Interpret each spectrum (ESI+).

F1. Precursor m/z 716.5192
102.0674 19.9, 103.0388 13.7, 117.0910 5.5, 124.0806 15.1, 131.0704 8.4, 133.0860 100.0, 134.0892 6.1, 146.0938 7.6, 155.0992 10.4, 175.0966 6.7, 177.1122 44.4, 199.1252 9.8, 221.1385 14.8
By mass alone: 133.0860 C6H13O3+, 131.0704 C6H11O3+, 117.0910 C6H13O2+, 103.0388 C4H7O3+. No formula scored well. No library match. RT 14.2 min.

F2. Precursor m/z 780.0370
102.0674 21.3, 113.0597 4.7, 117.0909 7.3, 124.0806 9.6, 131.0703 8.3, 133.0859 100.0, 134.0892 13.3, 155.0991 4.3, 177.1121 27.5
By mass alone: 133.0859 C6H13O3+, 131.0703 C6H11O3+, 117.0909 C6H13O2+. No formula scored well. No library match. RT 15.8 min.

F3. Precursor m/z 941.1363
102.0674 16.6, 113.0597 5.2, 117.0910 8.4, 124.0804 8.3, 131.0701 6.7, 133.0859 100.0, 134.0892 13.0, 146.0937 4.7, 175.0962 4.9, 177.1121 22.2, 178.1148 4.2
By mass alone: 133.0859 C6H13O3+, 131.0701 C6H11O3+, 117.0910 C6H13O2+, 113.0597 C6H9O2+. No formula scored well. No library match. RT 16.7 min.

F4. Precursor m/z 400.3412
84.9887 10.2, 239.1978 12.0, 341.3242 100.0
Ion formula probably C23H46NO4+. Some main peaks are unassigned, so the spectrum may be mixed. RT 19.6 min.

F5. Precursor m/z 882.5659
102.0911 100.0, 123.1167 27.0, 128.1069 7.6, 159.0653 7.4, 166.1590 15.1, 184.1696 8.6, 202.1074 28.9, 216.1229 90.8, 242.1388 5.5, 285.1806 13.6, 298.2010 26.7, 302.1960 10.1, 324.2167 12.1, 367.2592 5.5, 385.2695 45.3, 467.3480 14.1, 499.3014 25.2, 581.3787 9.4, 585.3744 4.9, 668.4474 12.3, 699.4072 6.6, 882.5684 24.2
By mass alone: 166.1590 C11H20N+, 128.1069 C7H14NO+, 123.1167 C9H15+, 102.0911 C5H12NO+. No formula scored well. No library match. RT 15.5 min.

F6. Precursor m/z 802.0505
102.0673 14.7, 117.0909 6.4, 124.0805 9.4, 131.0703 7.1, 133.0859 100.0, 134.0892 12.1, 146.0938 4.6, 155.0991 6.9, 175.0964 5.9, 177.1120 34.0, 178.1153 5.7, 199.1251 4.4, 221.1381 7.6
By mass alone: 133.0859 C6H13O3+, 131.0703 C6H11O3+, 117.0909 C6H13O2+. No formula scored well. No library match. RT 15.6 min.

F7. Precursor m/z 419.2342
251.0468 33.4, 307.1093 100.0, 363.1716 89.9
Tentatively CC(C)(C)c1ccc(OP(=O)(O)Oc2ccccc2C(C)(C)C)c(C(C)(C)C)c1 or a related isomer (C24H35O4P, [M+H]+). Estimated probability 0.50. RT 18.8 min.
Fragment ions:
  251.0468: C12H12O4P+
  307.1093: C16H20O4P+
  363.1716: C20H28O4P+ (loss of C4H8)
Possible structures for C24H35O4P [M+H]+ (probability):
  22% CC(C)(C)c1ccc(OP(=O)(O)Oc2ccccc2C(C)(C)C)c(C(C)(C)C)c1
  5% CC(C)(C)c1ccc(OP(=O)(O)Oc2ccc(C(C)(C)C)cc2C(C)(C)C)cc1 (in silico)
  73% something else

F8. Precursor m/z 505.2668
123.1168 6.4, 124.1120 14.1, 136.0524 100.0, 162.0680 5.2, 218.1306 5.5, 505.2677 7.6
By mass alone: 124.1120 C8H14N+, 123.1168 C9H15+. Tentative formulas, best first: C23H42N2O8P+, score 0.41. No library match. RT 19.5 min.

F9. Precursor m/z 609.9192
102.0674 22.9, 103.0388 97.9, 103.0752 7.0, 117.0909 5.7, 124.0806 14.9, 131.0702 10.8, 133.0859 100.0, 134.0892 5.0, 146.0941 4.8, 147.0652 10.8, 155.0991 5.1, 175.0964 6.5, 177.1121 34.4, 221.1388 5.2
By mass alone: 133.0859 C6H13O3+, 131.0702 C6H11O3+, 117.0909 C6H13O2+, 103.0752 C5H11O2+, 103.0388 C4H7O3+. No formula scored well. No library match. RT 13.4 min.

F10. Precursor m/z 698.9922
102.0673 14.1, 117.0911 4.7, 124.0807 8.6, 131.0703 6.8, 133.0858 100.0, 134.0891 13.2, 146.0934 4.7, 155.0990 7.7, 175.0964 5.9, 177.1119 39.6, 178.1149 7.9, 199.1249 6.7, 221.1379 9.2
By mass alone: 133.0858 C6H13O3+, 131.0703 C6H11O3+. No formula scored well. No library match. RT 18.2 min.

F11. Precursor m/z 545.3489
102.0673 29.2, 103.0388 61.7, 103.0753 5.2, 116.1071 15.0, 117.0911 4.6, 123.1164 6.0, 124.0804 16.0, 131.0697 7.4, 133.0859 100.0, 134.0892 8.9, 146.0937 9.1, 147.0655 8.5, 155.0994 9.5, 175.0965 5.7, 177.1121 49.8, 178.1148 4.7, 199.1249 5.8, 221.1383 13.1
By mass alone: 133.0859 C6H13O3+, 123.1164 C9H15+, 116.1071 C6H14NO+, 103.0753 C5H11O2+, 103.0388 C4H7O3+. No formula scored well. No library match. RT 12.6 min.

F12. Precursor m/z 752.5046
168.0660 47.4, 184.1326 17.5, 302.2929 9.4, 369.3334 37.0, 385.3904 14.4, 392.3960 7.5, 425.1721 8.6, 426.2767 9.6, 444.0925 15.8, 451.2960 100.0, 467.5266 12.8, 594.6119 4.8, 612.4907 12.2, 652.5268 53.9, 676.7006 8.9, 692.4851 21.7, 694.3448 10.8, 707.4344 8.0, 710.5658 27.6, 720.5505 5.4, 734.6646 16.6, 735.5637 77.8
Neutral losses: C2H4O2 to 692.4851. By mass alone: 168.0660 C8H10NO3+. No formula scored well. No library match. RT 11.5 min.

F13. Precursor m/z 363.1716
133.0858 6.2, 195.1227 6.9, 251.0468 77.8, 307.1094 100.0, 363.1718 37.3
C20H28O4P+; most likely C20H27O4P as [M+H]+. No structure assigned. Likely class: Organic phosphoric acids and derivatives. Estimated probability 0.72. RT 18.9 min.
Fragment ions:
  251.0468: C12H12O4P+
  307.1094: C16H20O4P+ (loss of C4H8)
  363.1718: C20H28O4P+ precursor
Possible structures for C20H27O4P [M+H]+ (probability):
  28% bis(4-tert-butylphenyl) hydrogen phosphate, CC(C)(C)c1ccc(OP(=O)(O)Oc2ccc(C(C)(C)C)cc2)cc1
  8% bis(2-tert-butylphenyl) hydrogen phosphate, CC(C)(C)c1ccccc1OP(=O)(O)Oc1ccccc1C(C)(C)C
  64% something else

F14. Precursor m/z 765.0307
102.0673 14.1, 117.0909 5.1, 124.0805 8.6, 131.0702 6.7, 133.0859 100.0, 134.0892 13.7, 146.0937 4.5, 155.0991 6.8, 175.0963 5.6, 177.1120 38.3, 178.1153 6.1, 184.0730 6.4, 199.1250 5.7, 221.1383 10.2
By mass alone: 133.0859 C6H13O3+, 131.0702 C6H11O3+, 117.0909 C6H13O2+. No formula scored well. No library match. RT 17.6 min.

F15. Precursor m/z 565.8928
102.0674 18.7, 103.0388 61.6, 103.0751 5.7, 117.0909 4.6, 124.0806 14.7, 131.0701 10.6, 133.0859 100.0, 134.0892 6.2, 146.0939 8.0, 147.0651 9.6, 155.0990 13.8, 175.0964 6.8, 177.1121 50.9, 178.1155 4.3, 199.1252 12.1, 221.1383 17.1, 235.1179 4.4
By mass alone: 133.0859 C6H13O3+, 131.0701 C6H11O3+, 103.0388 C4H7O3+. No formula scored well. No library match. RT 13.5 min.

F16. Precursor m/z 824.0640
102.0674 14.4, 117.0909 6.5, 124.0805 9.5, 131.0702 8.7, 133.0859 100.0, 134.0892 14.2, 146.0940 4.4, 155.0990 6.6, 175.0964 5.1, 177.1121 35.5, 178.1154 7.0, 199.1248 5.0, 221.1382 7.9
By mass alone: 133.0859 C6H13O3+, 131.0702 C6H11O3+, 117.0909 C6H13O2+. No formula scored well. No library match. RT 15.4 min.

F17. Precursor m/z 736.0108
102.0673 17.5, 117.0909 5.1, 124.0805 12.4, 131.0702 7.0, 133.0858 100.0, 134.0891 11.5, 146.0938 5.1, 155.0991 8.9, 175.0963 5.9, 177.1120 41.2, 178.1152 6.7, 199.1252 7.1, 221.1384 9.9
By mass alone: 133.0858 C6H13O3+, 131.0702 C6H11O3+, 117.0909 C6H13O2+. No formula scored well. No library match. RT 16.0 min.

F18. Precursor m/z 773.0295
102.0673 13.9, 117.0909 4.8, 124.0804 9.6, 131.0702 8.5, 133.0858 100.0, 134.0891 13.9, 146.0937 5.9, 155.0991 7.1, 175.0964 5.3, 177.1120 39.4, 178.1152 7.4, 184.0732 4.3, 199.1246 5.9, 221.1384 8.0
By mass alone: 133.0858 C6H13O3+, 131.0702 C6H11O3+. No formula scored well. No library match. RT 13.9 min.

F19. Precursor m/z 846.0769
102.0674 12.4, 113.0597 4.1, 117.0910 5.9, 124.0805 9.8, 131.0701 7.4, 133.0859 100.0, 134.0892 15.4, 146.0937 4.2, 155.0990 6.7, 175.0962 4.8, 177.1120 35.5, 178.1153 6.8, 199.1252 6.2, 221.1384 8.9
By mass alone: 133.0859 C6H13O3+, 131.0701 C6H11O3+, 117.0910 C6H13O2+. No formula scored well. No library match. RT 15.2 min.

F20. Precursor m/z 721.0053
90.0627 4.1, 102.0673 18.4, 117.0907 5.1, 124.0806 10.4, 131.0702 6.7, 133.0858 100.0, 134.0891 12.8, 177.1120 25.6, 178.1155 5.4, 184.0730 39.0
By mass alone: 133.0858 C6H13O3+, 131.0702 C6H11O3+. No formula scored well. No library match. RT 18.1 min.

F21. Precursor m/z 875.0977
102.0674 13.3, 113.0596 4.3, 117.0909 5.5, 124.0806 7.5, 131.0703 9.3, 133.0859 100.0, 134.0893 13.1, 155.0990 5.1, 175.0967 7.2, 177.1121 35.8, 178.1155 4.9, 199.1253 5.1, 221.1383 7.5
By mass alone: 133.0859 C6H13O3+, 131.0703 C6H11O3+, 117.0909 C6H13O2+. No formula scored well. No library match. RT 17.1 min.

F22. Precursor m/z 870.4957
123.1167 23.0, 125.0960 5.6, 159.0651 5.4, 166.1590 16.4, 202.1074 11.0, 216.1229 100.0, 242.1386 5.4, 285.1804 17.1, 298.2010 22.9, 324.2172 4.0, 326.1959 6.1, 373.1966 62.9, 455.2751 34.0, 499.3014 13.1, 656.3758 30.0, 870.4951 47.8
By mass alone: 166.1590 C11H20N+, 125.0960 C8H13O+, 123.1167 C9H15+. No formula scored well. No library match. RT 15.0 min.

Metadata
Source: Papio anubis
Mass spectrometer: LTQ Orbitrap Velos (Thermo Scientific)
Material: fetal cardiac tissue
Dataset: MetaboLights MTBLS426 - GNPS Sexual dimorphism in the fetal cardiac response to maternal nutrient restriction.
